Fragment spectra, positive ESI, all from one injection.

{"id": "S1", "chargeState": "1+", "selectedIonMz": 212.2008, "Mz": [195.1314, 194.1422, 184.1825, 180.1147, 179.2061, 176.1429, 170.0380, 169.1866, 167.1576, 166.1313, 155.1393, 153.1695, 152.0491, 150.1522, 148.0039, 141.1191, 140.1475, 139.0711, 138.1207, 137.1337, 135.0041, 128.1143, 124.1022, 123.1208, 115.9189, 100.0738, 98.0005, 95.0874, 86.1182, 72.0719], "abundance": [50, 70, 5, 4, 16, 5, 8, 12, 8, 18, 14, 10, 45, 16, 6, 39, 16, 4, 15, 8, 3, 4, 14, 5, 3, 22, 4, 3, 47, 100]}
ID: Tentative composition C13H26NO+. Much of the strong signal is not assigned to this ion. Observed at 4453 s.

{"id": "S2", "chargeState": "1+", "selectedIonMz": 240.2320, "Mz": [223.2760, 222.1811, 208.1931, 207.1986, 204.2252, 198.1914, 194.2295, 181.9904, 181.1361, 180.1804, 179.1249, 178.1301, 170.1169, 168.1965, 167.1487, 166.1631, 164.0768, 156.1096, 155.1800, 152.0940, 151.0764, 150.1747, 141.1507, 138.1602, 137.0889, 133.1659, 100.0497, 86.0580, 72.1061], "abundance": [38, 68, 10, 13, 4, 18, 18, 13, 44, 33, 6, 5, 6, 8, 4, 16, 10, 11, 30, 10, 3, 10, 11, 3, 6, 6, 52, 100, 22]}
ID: Tentative composition C15H30NO+. Much of the strong signal is not assigned to this ion. Observed at 4462 s.

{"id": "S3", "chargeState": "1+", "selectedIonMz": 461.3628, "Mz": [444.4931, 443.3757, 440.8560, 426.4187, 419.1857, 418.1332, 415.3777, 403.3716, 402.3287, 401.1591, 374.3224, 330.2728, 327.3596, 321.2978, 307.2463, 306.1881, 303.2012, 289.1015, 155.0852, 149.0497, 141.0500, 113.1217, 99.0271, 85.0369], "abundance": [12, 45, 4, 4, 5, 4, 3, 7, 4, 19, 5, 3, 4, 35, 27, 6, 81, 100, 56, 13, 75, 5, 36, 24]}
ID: Tentative composition C29H49O4+. This scan alone may not settle the call. Much of the strong signal is not assigned to this ion. Observed at 4479 s.

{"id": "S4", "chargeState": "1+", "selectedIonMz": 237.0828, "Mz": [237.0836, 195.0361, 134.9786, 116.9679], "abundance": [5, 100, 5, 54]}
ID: Reads as calcium adduct ion (CaC8H21O3S+). Observed at 4483 s.

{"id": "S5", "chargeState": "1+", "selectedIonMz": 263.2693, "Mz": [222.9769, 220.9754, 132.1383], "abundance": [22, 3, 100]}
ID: Tentative composition C14H35N2O2+. Observed at 4490 s.
Fragment ions: 132.1383: C7H18NO+

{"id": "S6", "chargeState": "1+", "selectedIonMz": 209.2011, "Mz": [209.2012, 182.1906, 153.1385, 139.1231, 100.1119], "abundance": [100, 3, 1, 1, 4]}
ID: Likely formula C13H24N2 ([M+H]+, ion C13H25N2+). Observed at 4492 s.
Fragment ions: 209.2012: C13H25N2+ (precursor); 182.1906: C12H24N+; 153.1385: C9H17N2+; 139.1231: C8H15N2+; 100.1119: C6H14N+

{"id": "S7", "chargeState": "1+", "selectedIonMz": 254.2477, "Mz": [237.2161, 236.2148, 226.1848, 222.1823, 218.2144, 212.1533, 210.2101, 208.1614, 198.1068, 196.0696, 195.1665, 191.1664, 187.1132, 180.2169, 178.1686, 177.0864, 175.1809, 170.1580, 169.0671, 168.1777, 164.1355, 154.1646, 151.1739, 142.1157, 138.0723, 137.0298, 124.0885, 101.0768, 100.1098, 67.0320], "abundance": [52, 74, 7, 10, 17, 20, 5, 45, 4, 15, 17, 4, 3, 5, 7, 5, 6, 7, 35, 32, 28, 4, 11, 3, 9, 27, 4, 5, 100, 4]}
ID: Tentative composition C16H32NO+. Much of the strong signal is not assigned to this ion. Observed at 4517 s.

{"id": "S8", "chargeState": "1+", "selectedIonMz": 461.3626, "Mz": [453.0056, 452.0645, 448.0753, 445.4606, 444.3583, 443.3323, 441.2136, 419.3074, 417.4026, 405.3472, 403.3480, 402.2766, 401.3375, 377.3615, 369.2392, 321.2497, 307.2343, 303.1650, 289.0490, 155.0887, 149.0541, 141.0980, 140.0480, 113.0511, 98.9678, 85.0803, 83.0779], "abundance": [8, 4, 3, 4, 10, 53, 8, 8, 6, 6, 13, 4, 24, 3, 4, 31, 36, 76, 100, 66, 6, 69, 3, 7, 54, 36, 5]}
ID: The ion is C29H49O4+. This scan alone may not settle the call. Much of the strong signal is not assigned to this ion. Observed at 4540 s.

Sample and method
Organism or sample type: Homo sapiens
Mass spectrometer: LTQ Orbitrap Velos
Sample: material: primary lung fibroblasts; method: lipidomics LC-MS/MS, positive mode, HSS T3, LTQ Orbitrap Velos; treatment: mock infection (no virus); time: 48 h
Data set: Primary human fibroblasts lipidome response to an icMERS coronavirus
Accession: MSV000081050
